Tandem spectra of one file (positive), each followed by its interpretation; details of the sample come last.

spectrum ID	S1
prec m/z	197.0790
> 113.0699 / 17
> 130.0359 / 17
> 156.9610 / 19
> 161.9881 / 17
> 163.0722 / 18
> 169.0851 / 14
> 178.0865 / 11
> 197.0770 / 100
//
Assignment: Ion formula probably C8H14NaO4+. This scan alone may not settle the call. Eluted at 46 s.

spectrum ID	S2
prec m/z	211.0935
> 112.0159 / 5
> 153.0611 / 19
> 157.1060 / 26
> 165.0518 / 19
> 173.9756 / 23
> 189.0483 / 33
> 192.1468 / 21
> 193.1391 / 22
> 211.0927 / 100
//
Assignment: Ion formula probably C9H16NaO4+. Another ion of the same compound would help confirm this. Eluted at 51 s.

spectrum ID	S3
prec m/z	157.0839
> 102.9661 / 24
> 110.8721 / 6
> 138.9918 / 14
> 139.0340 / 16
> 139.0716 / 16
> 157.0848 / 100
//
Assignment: Ion formula probably C6H14NaO3+. This scan alone may not settle the call. Eluted at 56 s.

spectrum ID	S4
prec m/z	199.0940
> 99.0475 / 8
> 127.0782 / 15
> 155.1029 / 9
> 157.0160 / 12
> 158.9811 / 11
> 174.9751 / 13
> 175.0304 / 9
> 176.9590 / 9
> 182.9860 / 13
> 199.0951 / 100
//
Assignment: Ion formula probably C10H15O4+. This scan alone may not settle the call. Eluted at 60 s.

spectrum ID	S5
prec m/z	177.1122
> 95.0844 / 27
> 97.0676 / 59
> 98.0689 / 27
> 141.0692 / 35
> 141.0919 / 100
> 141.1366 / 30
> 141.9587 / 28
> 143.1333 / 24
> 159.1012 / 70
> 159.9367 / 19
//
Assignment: Likely formula C8H16O4 ([M+H]+, ion C8H17O4+). Eluted at 62 s.

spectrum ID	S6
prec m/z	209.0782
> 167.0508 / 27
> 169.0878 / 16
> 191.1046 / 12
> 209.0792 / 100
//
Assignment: Ion formula probably C9H14NaO4+. Another ion of the same compound would help confirm this. Eluted at 63 s.

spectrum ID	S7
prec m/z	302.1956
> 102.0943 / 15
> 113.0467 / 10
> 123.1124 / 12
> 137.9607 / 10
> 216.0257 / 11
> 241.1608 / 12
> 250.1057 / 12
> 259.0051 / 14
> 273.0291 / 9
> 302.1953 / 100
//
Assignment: Ion formula probably C15H28NO5+. This scan alone may not settle the call. Eluted at 70 s.

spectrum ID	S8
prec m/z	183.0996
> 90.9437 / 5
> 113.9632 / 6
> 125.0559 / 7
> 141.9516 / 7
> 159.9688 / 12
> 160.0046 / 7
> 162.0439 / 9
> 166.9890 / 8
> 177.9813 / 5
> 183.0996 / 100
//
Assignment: Ion formula probably C10H15O3+. This scan alone may not settle the call. Eluted at 76 s.

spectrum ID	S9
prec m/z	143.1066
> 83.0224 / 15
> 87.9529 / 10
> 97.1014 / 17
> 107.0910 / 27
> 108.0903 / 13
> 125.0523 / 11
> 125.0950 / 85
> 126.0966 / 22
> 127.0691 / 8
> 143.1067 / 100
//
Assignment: Likely formula C8H14O2 ([M+H]+, ion C8H15O2+). This scan alone may not settle the call. Eluted at 79 s.
Peak formulas, by exact mass: 97.1014 = C7H13+ (CH2O2 lost); 125.0950 = C8H13O+ (H2O lost); 143.1067 = C8H15O2+ (precursor)
Candidates for C8H14O2 [M+H]+, with the chance of each: gamma-Octanolactone, CCCCC1CCC(=O)O1, p=30%; 5-hydroxy-3,5-dimethylhex-3-en-2-one, CC(=O)C(C)=CC(C)(C)O, p=3%; 1-(2-methyloxolan-2-yl)propan-1-one, CCC(=O)C1(C)CCCO1, p=3%; none of these, p=64%

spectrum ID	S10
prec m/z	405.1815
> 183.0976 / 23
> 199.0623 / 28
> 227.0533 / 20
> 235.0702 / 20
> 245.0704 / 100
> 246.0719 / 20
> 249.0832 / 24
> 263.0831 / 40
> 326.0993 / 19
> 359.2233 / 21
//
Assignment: No formula scored well. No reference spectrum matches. Eluted at 81 s.

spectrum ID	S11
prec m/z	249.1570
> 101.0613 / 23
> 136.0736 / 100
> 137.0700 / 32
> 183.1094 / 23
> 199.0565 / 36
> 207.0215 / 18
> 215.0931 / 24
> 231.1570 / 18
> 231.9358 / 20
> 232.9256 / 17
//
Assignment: The ion is C12H22N2NaO2+. This scan alone may not settle the call. Eluted at 83 s.
Peak formulas, by exact mass: 101.0613 = C5H9O2+; 136.0736 = C6H11NNaO+; 183.1094 = C7H16N2NaO2+ (C5H6 lost)

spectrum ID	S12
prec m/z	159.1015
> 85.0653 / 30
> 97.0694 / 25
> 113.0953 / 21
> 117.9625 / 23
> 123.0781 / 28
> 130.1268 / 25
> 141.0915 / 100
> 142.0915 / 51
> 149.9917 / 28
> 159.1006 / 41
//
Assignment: Likely formula C8H14O3 ([M+H]+, ion C8H15O3+). Eluted at 98 s.

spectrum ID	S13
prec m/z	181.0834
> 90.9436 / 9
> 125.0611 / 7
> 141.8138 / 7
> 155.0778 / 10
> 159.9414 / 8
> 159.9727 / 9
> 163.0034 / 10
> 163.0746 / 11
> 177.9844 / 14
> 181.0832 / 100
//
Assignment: The ion is C8H14NaO3+. Another ion of the same compound would help confirm this. Eluted at 99 s.

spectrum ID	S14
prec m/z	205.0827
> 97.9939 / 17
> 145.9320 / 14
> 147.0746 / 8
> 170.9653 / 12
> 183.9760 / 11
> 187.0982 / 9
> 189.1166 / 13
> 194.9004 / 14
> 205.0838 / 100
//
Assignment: The ion is C10H14NaO3+. Another ion of the same compound would help confirm this. Eluted at 112 s.

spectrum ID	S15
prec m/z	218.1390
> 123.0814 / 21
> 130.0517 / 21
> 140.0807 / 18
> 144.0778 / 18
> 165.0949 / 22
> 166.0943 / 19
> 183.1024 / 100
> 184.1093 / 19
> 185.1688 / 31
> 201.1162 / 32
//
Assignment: Ion formula probably C10H20NO4+. Eluted at 116 s.

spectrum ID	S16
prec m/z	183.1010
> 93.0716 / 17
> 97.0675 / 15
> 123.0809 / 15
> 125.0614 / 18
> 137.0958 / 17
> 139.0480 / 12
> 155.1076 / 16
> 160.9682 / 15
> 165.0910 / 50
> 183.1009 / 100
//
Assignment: Likely formula C10H14O3 ([M+H]+, ion C10H15O3+). Eluted at 118 s.
Peak formulas, by exact mass: 93.0716 = C7H9+ (C3H6O3 lost); 123.0809 = C8H11O+ (C2H4O2 lost); 125.0614 = C7H9O2+ (C3H6O lost); 137.0958 = C9H13O+ (CH2O2 lost); 155.1076 = C9H15O2+ (CO lost); 165.0910 = C10H13O2+ (H2O lost); 183.1009 = C10H15O3+ (precursor)

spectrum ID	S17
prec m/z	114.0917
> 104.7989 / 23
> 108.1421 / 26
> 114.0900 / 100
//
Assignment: The ion is C6H12NO+. This scan alone may not settle the call. Eluted at 120 s.

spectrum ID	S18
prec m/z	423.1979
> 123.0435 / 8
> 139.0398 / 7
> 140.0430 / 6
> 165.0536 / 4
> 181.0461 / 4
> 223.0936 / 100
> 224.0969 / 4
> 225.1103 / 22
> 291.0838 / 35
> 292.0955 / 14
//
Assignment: Ion formula probably C20H32NaO8+. Eluted at 120 s.
Peak formulas, by exact mass: 139.0398 = C7H7O3+; 181.0461 = C7H10NaO4+; 223.0936 = C10H16NaO4+; 291.0838 = C13H16NaO6+

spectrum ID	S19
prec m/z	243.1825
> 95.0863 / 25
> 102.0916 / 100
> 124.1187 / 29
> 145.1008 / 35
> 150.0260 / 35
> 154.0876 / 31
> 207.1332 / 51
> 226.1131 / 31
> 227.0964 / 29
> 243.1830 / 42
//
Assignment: By mass alone: 95.0863 C7H11+. No formula scored well. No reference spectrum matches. Eluted at 123 s.

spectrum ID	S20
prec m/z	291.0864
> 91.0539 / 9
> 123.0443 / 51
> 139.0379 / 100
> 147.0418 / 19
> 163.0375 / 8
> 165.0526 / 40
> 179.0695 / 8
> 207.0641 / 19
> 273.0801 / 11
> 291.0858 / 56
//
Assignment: [M+H]+ of C15H14O6, probably epicatechin, Oc1cc(O)c2c(c1)OC(c1ccc(O)c(O)c1)C(O)C2. Class: Flavonoids. Eluted at 124 s.
Peak formulas, by exact mass: 91.0539 = C7H7+ benzyl/tropylium; 123.0443 = C7H7O2+; 139.0379 = C7H7O3+; 163.0375 = C9H7O3+; 179.0695 = C10H11O3+; 207.0641 = C11H11O4+ (C4H4O2 lost); 291.0858 = C15H15O6+ (precursor)
Candidates for C15H14O6 [M+H]+, with the chance of each: epicatechin, Oc1cc(O)c2c(c1)OC(c1ccc(O)c(O)c1)C(O)C2, p=80%; none of these, p=20%

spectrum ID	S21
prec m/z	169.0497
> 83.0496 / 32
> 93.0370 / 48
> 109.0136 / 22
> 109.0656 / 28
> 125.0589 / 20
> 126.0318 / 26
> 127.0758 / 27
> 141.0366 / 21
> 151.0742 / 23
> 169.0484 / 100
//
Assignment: The ion is C8H9O4+. This scan alone may not settle the call. Eluted at 126 s.

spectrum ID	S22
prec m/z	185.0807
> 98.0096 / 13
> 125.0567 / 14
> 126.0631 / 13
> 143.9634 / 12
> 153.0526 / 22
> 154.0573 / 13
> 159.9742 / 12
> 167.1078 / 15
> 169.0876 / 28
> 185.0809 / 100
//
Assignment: Likely formula C9H12O4 ([M+H]+, ion C9H13O4+). Eluted at 132 s.

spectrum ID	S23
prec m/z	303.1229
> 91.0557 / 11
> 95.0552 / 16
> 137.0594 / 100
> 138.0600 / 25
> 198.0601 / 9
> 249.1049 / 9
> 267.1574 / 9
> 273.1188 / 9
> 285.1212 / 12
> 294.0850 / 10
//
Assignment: The ion is C17H19O5+. This scan alone may not settle the call. Eluted at 132 s.
Peak formulas, by exact mass: 91.0557 = C7H7+; 137.0594 = C8H9O2+

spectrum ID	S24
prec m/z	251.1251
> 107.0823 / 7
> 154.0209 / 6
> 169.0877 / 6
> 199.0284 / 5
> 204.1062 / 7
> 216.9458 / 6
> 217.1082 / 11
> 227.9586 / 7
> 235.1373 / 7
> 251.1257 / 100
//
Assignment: Ion formula probably C12H20NaO4+. This scan alone may not settle the call. Eluted at 133 s.

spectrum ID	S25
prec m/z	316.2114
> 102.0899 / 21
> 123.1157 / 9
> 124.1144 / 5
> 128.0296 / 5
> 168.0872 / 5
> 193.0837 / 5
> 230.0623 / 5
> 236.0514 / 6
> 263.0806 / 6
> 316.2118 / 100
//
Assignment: The ion is C16H30NO5+. This scan alone may not settle the call. Eluted at 134 s.

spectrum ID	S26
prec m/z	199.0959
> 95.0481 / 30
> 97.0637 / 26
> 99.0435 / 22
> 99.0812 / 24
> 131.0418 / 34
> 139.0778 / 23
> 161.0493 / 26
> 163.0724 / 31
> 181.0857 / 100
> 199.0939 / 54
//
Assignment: Precursor loses H2O to 181.0857. No formula scored well. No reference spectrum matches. Eluted at 135 s.

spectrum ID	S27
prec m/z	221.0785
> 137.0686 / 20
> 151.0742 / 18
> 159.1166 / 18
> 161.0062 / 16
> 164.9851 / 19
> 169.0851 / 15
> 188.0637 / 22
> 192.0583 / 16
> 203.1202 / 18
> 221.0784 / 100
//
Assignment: The ion is C10H14NaO4+. Another ion of the same compound would help confirm this. Eluted at 136 s.

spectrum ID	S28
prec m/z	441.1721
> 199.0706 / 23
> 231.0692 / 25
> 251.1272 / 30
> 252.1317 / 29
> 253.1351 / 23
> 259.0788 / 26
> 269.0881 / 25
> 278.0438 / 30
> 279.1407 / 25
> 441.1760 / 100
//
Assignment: No formula scored well. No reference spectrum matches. Eluted at 139 s.

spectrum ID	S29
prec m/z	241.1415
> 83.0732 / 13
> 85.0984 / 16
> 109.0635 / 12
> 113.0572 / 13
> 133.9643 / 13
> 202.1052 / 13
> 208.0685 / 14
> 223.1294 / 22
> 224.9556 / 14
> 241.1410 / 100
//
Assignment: Ion formula probably C13H21O4+. This scan alone may not settle the call. Some main peaks are unassigned, so the spectrum may be mixed. Eluted at 142 s.

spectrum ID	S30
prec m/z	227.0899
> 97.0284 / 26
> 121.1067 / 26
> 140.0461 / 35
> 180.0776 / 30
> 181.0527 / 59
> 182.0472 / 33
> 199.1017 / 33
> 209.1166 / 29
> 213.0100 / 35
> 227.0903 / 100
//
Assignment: Ion formula probably C11H15O5+. This scan alone may not settle the call. Some main peaks are unassigned, so the spectrum may be mixed. Eluted at 144 s.

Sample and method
Acquired on: maXis
Sample metadata: run type: blank; method: reverse phase C18, positive ESI, Maxis Impact II
Dataset: Lululemon clothes study
Repository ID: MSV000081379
